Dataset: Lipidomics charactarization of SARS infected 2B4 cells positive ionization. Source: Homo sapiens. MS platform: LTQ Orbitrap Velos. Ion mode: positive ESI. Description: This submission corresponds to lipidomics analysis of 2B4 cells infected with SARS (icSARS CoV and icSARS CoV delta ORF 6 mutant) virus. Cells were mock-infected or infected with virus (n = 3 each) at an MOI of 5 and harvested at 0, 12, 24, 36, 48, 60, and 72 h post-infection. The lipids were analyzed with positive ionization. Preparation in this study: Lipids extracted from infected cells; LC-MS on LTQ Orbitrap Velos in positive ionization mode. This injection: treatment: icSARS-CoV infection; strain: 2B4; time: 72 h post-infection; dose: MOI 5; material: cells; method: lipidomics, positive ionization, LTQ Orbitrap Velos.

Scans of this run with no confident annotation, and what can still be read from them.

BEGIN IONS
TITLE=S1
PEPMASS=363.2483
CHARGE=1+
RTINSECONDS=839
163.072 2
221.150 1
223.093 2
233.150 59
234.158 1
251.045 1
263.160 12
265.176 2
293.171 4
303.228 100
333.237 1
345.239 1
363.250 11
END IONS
Neutral losses: C2H4O2 to 303.228. Tentative formulas, best first: C20H36NaO4+ (97% of fragment height); C20H34F3O2+ (97% of fragment height).

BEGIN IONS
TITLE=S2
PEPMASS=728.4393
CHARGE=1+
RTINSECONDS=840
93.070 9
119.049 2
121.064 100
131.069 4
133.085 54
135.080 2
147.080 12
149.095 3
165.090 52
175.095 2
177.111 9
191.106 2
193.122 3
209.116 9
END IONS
[M+NH4]+ of C34H62O15; best candidate, uncertain: OCCOCCOCCOCCOCCOCCOCCOCCOCCOCCOCCOCCOCCOCCOc1ccccc1. Estimated probability 0.53.
Candidates for C34H62O15 [M+NH4]+, with the chance of each: 0.53 OCCOCCOCCOCCOCCOCCOCCOCCOCCOCCOCCOCCOCCOCCOc1ccccc1; 0.47 something else
Peaks: 209.116 C12H17O3+; 177.111 C8H17O4+; 165.090 C10H13O2+; 147.080 C10H11O+; 133.085 C6H13O3+; 131.069 C6H11O3+; 121.064 C8H9O+; 93.070 C7H9+

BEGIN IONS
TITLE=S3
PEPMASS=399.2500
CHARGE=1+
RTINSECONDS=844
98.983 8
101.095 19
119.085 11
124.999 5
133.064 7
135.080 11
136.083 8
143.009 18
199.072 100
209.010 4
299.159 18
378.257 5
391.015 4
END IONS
[M+H]+ of C18H39O7P, probably Tri(butoxyethyl)phosphate, CCCCOCCOP(=O)(OCCOCCCC)OCCOCCCC. Estimated probability 0.75.
Candidates for C18H39O7P [M+H]+, with the chance of each: 0.75 Tri(butoxyethyl)phosphate, CCCCOCCOP(=O)(OCCOCCCC)OCCOCCCC; 0.25 something else
Peaks: 299.159 C12H28O6P+; 199.072 C6H16O5P+; 143.009 C2H8O5P+; 135.080 C9H11O+; 133.064 C9H9O+; 124.999 C2H6O4P+; 119.085 C9H11+; 101.095 C6H13O+; 98.983 H4O4P+

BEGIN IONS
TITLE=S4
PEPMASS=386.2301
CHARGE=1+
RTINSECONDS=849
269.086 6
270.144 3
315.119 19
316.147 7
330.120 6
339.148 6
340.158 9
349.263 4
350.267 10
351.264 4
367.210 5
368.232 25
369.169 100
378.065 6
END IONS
Tentative composition C23H32NO4+. A better scan would help confirm this. Much of the strong signal is not assigned to this ion.

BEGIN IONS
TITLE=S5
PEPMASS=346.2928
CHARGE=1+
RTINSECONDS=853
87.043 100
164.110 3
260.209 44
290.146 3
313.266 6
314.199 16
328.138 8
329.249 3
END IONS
Tentative composition C19H40NO4+. A better scan would help confirm this.

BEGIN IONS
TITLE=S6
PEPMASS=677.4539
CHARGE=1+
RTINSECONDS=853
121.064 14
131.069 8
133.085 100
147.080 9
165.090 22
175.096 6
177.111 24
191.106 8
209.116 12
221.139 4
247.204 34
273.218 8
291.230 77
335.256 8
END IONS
Small ions: 133.085 C6H13O3+. Tentative formulas, best first: C34H65N2O11+ (89% of fragment height); C37H66NaO9+ (92% of fragment height).

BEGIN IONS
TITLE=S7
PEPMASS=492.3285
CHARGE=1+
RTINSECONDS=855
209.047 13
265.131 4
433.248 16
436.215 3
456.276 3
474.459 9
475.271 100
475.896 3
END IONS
Ion formula C28H46NO6+; adduct and structure open. A better scan would help confirm this. Much of the strong signal is not assigned to this ion.

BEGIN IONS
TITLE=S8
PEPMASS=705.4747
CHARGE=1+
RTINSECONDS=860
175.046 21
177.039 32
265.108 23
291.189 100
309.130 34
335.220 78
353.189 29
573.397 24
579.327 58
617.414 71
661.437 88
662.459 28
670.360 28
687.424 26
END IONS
Tentative composition C37H69O12+. A better scan would help confirm this. Much of the strong signal is not assigned to this ion.
